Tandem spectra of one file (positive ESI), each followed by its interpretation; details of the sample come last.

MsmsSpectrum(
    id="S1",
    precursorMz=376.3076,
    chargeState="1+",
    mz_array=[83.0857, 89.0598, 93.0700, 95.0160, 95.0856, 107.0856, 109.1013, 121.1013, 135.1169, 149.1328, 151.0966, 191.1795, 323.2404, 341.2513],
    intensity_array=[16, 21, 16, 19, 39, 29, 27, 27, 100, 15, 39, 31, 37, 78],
    annotation=["C6H11+", "", "C7H9+", "", "C7H11+", "C8H11+", "C8H13+", "C9H13+", "C10H15+", "C11H17+", "C6H15O4+", "C14H23+", "", ""]
)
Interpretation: Ion C20H42NO5+, likely [M+NH4]+ of C20H38O5; structure open. It comes off at 5.7 min.

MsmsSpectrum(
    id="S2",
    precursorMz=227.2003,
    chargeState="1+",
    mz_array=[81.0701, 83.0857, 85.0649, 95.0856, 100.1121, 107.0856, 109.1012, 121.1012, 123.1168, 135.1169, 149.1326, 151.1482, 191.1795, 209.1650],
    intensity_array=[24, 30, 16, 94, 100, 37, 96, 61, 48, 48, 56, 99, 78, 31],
    annotation=["C6H9+", "C6H11+", "C5H9O+", "C7H11+", "", "C8H11+", "C8H13+", "C9H13+", "C9H15+", "", "C11H17+", "C11H19+", "C14H23+", ""]
)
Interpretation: Ion C14H27O2+, likely [M+H]+ of C14H26O2; structure open. It comes off at 5.7 min.

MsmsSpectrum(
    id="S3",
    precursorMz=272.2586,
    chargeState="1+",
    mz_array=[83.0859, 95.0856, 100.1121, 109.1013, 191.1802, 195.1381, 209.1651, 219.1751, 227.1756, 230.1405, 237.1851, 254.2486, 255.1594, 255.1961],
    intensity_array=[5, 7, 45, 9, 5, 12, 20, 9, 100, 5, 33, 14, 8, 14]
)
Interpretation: Composition C16H34NO2+; not identified further. Some main peaks are unassigned, so the spectrum may be mixed. It comes off at 5.7 min.

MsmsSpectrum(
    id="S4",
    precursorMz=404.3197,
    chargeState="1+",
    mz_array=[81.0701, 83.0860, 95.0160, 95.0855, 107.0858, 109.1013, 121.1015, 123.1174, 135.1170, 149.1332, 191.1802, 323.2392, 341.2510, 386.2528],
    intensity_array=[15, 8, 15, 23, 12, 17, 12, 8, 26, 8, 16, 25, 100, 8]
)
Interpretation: Tentative formulas, best first: C22H46NO3S+ (score 0.69, explains 90%). Top candidate: [M+H]+ of C22H45NO3S. Under C22H46NO3S+: fragment formulas: 341.2510 C20H37O2S+, 323.2392 C20H35OS+, 191.1802 C14H23+, 149.1332 C11H17+, 135.1170 C10H15+, 123.1174 C9H15+, 121.1015 C9H13+, 109.1013 C8H13+, 107.0858 C8H11+, 95.0855 C7H11+, 95.0160 C2H7O2S+, 83.0860 C6H11+, 81.0701 C6H9+. It comes off at 5.7 min.

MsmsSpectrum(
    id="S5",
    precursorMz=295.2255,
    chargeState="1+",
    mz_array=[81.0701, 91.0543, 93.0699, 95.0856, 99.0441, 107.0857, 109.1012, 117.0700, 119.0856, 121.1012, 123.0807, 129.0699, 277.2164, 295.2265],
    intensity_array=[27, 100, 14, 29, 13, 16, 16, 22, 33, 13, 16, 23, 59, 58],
    annotation=["C6H9+", "C7H7+", "C7H9+", "C7H11+", "C5H7O2+", "C8H11+", "C8H13+", "C9H9+", "C9H11+", "C9H13+", "C8H11O+", "C10H9+", "C18H29O2+", "C18H31O3+ (precursor)"]
)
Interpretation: Tentative composition C18H31O3+. This scan alone may not settle the call. It comes off at 5.8 min.

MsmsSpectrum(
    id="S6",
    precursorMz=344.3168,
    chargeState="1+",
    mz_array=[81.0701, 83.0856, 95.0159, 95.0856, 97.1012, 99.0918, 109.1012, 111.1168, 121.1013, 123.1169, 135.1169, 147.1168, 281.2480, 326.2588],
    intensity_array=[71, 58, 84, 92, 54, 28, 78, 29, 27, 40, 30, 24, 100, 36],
    annotation=["C6H9+", "C6H11+", "", "C7H11+", "C7H13+", "", "C8H13+", "C8H15+", "C9H13+", "C9H15+", "C10H15+", "C11H15+", "C18H33O2+", ""]
)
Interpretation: Tentative composition C20H42NO3+. It comes off at 5.8 min.

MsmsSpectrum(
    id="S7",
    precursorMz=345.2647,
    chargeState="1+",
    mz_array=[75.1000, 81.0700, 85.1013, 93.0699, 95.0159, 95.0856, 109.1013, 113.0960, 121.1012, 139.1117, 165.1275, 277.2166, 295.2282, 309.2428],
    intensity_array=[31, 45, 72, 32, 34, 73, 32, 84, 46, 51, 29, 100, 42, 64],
    annotation=["", "C6H9+", "C6H13+", "C7H9+", "", "C7H11+", "C8H13+", "C7H13O+", "C9H13+", "C9H15O+", "C11H17O+", "C18H29O2+", "C18H31O3+", "C19H33O3+"]
)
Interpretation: Tentatively the lipid FA 18:1;O3 methyl ester (C19H36O5, [M+H]+). It comes off at 5.9 min.

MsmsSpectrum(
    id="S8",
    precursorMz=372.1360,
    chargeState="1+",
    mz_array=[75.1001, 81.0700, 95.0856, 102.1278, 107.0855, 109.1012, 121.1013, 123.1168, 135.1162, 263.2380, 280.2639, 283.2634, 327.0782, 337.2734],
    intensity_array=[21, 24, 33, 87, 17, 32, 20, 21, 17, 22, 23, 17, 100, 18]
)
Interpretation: Tentative formulas, best first: C19H19FN3O4+ (score 0.33, explains 62%). Losses from the precursor: C2H7N to 327.0782. By mass alone: 123.1168 C9H15+, 121.1013 C9H13+, 109.1012 C8H13+, 107.0855 C8H11+, 102.1278 C6H16N+, 95.0856 C7H11+, 81.0700 C6H9+. It comes off at 5.9 min.

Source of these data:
Instrument: Q Exactive
Study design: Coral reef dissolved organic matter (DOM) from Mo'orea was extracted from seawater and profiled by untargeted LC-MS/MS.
Run type: blank
Method: Q Exactive LC-MS/MS, PPL extract
Title: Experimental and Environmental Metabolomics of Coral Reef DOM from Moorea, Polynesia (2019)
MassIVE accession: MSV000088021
